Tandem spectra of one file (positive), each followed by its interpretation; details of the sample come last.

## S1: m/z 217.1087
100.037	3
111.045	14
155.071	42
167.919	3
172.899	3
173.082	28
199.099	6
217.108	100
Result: Mass differences fit H2O to 199.099. Formula candidates: C10H17O5+, score 0.89. Top candidate: [M+H]+ of C10H16O5. Under C10H17O5+: fragment formulas: 173.082 C8H13O4+, 155.071 C8H11O3+, 111.045 C6H7O2+. Observed at 3.9 min.

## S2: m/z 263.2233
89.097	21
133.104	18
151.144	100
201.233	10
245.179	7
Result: The ion is C14H31O4+. This scan alone may not settle the call. Some main peaks are unassigned, so the spectrum may be mixed. Observed at 5.1 min.

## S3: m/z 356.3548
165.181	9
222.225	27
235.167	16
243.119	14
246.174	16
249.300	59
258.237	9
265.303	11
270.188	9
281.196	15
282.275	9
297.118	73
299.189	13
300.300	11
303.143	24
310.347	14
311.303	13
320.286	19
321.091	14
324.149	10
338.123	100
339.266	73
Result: Ion formula probably C22H46NO2+. This scan alone may not settle the call. Some main peaks are unassigned, so the spectrum may be mixed. Observed at 4.5 min.

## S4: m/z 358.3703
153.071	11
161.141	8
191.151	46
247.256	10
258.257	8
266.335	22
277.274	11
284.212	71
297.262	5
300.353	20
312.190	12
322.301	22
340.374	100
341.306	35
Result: Ion formula probably C22H48NO2+. This scan alone may not settle the call. Some main peaks are unassigned, so the spectrum may be mixed. Observed at 4.3 min.

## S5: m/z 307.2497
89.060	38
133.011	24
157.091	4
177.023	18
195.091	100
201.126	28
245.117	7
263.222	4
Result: The ion is C16H35O5+. This scan alone may not settle the call. Some main peaks are unassigned, so the spectrum may be mixed. Observed at 4.9 min.

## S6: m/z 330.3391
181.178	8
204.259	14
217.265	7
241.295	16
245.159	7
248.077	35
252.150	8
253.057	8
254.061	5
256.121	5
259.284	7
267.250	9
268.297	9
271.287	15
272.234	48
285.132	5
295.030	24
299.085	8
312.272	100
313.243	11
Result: Ion formula probably C20H44NO2+. This scan alone may not settle the call. Some main peaks are unassigned, so the spectrum may be mixed. Observed at 4.6 min.

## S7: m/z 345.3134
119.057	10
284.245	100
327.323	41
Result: Ion formula probably C19H41N2O3+. This scan alone may not settle the call. Observed at 4.3 min.

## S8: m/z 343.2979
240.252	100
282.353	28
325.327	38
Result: The ion is C19H39N2O3+. This scan alone may not settle the call. Observed at 4.8 min.

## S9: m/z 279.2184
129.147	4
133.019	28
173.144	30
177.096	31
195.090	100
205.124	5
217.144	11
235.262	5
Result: The ion is C14H31O5+. This scan alone may not settle the call. Some main peaks are unassigned, so the spectrum may be mixed. Observed at 3.8 min.

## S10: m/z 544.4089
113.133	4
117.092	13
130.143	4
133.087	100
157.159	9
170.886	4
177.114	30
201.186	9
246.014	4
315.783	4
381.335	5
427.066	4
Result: Tentatively CCCCCCCCOCCOCCOCCOCCOCCOCCOCCOCCOCCO (C26H54O10, [M+NH4]+). Observed at 4.5 min.
Fragment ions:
m/z 201.186 C12H25O2+
m/z 177.114 C8H17O4+
m/z 157.159 C10H21O+
m/z 133.087 C6H13O3+
m/z 117.092 C6H13O2+
m/z 113.133 C8H17+
Chance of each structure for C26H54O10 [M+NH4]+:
CCCCCCCCOCCOCCOCCOCCOCCOCCOCCOCCOCCO: 0.54
CCCCC(CC)COCCOCCOCCOCCOCCOCCOCCOCCOCCO: 0.06
none of these: 0.40

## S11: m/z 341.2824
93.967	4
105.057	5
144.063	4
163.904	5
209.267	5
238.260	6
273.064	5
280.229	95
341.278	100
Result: Formula candidates: C19H37N2O3+, score 0.28. Observed at 3.9 min.

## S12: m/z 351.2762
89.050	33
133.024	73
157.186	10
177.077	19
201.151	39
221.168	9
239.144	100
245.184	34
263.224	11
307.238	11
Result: The ion is C18H39O6+. This scan alone may not settle the call. Some main peaks are unassigned, so the spectrum may be mixed. Observed at 4.8 min.

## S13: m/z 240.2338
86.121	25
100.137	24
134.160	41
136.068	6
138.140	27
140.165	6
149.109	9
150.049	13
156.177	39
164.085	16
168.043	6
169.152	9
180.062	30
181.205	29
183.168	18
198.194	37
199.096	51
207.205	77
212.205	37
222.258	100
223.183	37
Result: Ion formula probably C15H30NO+. This scan alone may not settle the call. Some main peaks are unassigned, so the spectrum may be mixed. Observed at 4.8 min.

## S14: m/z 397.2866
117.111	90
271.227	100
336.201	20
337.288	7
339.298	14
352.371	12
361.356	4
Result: Ion formula probably C25H37N2O2+. This scan alone may not settle the call. Some main peaks are unassigned, so the spectrum may be mixed. Observed at 5.2 min.

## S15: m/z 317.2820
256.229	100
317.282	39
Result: Ion formula probably C17H37N2O3+. This scan alone may not settle the call. Observed at 4.0 min.
Fragment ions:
m/z 317.282 C17H37N2O3+ precursor
m/z 256.229 C15H30NO2+ loss of C2H7NO

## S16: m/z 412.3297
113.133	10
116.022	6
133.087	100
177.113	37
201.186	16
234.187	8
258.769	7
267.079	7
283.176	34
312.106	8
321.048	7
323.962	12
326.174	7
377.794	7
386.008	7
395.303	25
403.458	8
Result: Tentatively CCCCCCCCOCCOCCOCCOCCOCCOCCO (C20H42O7, [M+NH4]+). Likely class: Organooxygen compounds. Observed at 4.7 min.
Fragment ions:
m/z 395.303 C20H43O7+ loss of NH3
m/z 283.176 C12H27O7+ loss of C8H19N
m/z 201.186 C12H25O2+
m/z 177.113 C8H17O4+
m/z 133.087 C6H13O3+
m/z 113.133 C8H17+
Chance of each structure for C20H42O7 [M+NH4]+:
CCCCCCCCOCCOCCOCCOCCOCCOCCO: 0.51
none of these: 0.49

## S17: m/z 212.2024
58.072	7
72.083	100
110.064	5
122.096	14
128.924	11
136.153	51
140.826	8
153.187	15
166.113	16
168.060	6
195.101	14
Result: Ion formula probably C13H26NO+. This scan alone may not settle the call. Some main peaks are unassigned, so the spectrum may be mixed. Observed at 3.9 min.

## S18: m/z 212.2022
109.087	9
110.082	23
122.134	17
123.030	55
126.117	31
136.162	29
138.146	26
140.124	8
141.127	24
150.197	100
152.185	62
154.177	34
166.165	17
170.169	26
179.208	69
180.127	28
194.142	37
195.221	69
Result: Ion formula probably C13H26NO+. This scan alone may not settle the call. Some main peaks are unassigned, so the spectrum may be mixed. Observed at 4.8 min.

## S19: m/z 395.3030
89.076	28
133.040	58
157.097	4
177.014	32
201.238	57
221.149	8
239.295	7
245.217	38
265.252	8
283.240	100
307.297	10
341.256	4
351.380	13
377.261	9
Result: The ion is C20H43O7+. This scan alone may not settle the call. Some main peaks are unassigned, so the spectrum may be mixed. Observed at 4.7 min.

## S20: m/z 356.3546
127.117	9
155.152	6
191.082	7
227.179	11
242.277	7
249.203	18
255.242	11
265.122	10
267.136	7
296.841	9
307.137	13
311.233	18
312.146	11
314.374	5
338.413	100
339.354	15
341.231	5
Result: Ion formula probably C22H46NO2+. Some main peaks are unassigned, so the spectrum may be mixed. Observed at 4.9 min.

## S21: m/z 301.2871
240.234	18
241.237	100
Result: Ion formula probably C17H37N2O2+. This scan alone may not settle the call. Some main peaks are unassigned, so the spectrum may be mixed. Observed at 5.0 min.

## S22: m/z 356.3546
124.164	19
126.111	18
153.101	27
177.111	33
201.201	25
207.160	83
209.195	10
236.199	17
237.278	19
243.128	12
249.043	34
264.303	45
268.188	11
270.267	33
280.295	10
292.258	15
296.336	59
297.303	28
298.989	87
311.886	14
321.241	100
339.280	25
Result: Ion formula probably C22H46NO2+. Some main peaks are unassigned, so the spectrum may be mixed. Observed at 3.8 min.

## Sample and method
Source: Homo sapiens
Mass spectrometer: LTQ Orbitrap Velos
This injection: strain: HEK293T; time: 48 h; material: cells; treatment: viral protein ORF3a plasmid
Data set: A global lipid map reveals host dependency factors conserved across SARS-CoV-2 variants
